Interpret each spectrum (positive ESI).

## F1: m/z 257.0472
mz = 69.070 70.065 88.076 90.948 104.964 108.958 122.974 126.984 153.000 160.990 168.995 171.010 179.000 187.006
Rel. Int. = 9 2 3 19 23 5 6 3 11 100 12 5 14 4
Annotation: Reads as iron adduct ion (FeC10H17O4+). (p = 0.86). Collision energy 40.

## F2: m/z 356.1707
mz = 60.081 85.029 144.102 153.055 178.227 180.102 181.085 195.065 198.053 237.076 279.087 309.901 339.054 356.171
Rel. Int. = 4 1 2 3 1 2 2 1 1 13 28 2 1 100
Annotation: Main product ions: 279.087 C14H15O6+, 237.076 C12H13O5+, 60.081 C3H10N+. Likely formula C17H25NO7 ([M+H]+, ion C17H26NO7+). (p = 0.74). Collision energy 20.

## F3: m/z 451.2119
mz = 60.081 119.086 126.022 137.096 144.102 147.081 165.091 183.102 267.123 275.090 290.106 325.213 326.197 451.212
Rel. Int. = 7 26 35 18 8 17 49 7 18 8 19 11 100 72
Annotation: Assigned ions: 326.197 C17H28NO5+, 165.091 C10H13O2+, 126.022 C2H8NO3S+. Likely formula C19H34N2O8S ([M+H]+, ion C19H35N2O8S+). (p = 0.73). Collision energy 30.
Chance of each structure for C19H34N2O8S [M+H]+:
17% C[N+](C)(C)CC(CC(=O)[O-])OC(=O)CCCCCCC=CC(=O)NCCS(=O)(=O)O (in silico)
83% none of these

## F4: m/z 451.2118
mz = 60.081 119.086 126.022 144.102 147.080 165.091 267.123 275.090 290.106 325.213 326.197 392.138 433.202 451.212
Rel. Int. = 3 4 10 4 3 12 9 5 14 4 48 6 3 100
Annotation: Neutral losses: C3H9N to 392.138. Fragments: 326.197 C17H28NO5+, 290.106 C12H20NO5S+, 165.091 C10H13O2+. Likely formula C19H34N2O8S ([M+H]+, ion C19H35N2O8S+). (p = 0.71). Collision energy 25.
Chance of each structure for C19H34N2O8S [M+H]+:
17% C[N+](C)(C)CC(CC(=O)[O-])OC(=O)CCCCCCC=CC(=O)NCCS(=O)(=O)O (in silico)
83% none of these

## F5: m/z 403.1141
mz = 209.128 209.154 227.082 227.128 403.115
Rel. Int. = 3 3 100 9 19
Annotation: Neutral losses: C6H8O6 to 227.082. Likely formula C19H18N2O8 ([M+H]+, ion C19H19N2O8+). This scan alone may not settle the call. (p = 0.79). Collision energy 10.
Chance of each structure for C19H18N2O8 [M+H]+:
12% Cc1nc(C(=O)OC2OC(C(=O)O)C(O)C(O)C2O)cc2c1[nH]c1ccccc12 (in silico)
88% none of these

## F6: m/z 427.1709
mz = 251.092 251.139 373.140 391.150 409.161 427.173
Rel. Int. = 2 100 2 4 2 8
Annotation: Neutral losses: C6H8O6 to 251.139. Ranked ion formulas (unconfirmed): C19H27N2O9+ (score 0.59, explains 100%). Top candidate: [M+H]+ of C19H26N2O9. Assuming C19H27N2O9+: main product ions: 391.150 C19H23N2O7+, 251.139 C13H19N2O3+. Collision energy 20.

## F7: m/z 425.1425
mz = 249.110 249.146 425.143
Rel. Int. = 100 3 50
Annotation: Neutral losses: C6H8O6 to 249.110. Tentative composition C18H26NaO10+. (p = 0.86). Collision energy 20.

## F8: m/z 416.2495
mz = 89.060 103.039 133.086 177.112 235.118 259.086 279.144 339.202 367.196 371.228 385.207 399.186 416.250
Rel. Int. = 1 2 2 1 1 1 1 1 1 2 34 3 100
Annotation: Neutral losses: CH5N to 385.207. Likely formula C17H34O10 ([M+NH4]+, ion C17H38NO10+). This scan alone may not settle the call. (p = 0.87). Collision energy 10.
Chance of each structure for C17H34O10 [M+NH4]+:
30% COC(=O)COCCOCCOCCOCCOCCOCCOCCO
6% O=C(O)CCOCCOCCOCCOCCOCCOCCOCCO
64% none of these

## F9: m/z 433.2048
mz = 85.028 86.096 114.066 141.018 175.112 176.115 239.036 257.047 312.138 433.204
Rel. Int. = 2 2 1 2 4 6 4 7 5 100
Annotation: Fragments with one fitting formula: 114.066 C4H8N3O+, 86.096 C5H12N+, 85.028 C4H5O2+. Collision energy 30.

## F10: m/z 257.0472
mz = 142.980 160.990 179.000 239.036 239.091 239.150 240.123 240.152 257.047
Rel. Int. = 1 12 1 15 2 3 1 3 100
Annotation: Reads as iron adduct ion (FeC10H17O4+). This scan alone may not settle the call. (p = 0.84). Collision energy 10.

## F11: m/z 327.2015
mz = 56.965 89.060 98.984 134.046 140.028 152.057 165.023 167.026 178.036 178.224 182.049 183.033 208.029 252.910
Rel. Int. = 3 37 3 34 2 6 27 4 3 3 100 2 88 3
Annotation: Composition C14H31O8+; not identified further. Much of the strong signal is not assigned to this ion. Collision energy 50.

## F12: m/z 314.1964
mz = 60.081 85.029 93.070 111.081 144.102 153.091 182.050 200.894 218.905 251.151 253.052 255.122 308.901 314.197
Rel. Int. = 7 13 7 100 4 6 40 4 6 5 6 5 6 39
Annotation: Assigned ions: 111.081 C7H11O+, 93.070 C7H9+, 85.029 C4H5O2+, 60.081 C3H10N+. Tentative composition C16H28NO5+. (p = 0.85). Collision energy 30.

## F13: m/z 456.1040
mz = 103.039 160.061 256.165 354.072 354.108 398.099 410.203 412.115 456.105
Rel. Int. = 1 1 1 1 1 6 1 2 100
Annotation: Neutral losses: CO2 to 412.115. Ranked ion formulas (unconfirmed): C21H18N3O9+ (score 0.83, explains 82%). Assuming C21H18N3O9+: main product ions: 412.115 C20H18N3O7+, 398.099 C19H16N3O7+. Collision energy 20.

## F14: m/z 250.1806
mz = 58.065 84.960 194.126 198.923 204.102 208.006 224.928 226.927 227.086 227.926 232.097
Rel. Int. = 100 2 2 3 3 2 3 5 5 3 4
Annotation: [M+H]+ of C15H23NO2, probably N,O-Desmethyltramadol, CN(C)CC1CCCCC1(O)c1cccc(O)c1. (p = 0.70). Collision energy 30.
Chance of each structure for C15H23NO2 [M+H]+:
70% N,O-Desmethyltramadol, CN(C)CC1CCCCC1(O)c1cccc(O)c1
30% none of these

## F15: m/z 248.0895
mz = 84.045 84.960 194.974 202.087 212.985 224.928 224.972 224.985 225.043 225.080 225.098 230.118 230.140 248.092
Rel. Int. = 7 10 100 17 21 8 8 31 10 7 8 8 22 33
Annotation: Tentative composition C11H15NNaO4+. This scan alone may not settle the call. Much of the strong signal is not assigned to this ion. Collision energy 30.

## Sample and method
Species named by the depositors: Homo sapiens
Title: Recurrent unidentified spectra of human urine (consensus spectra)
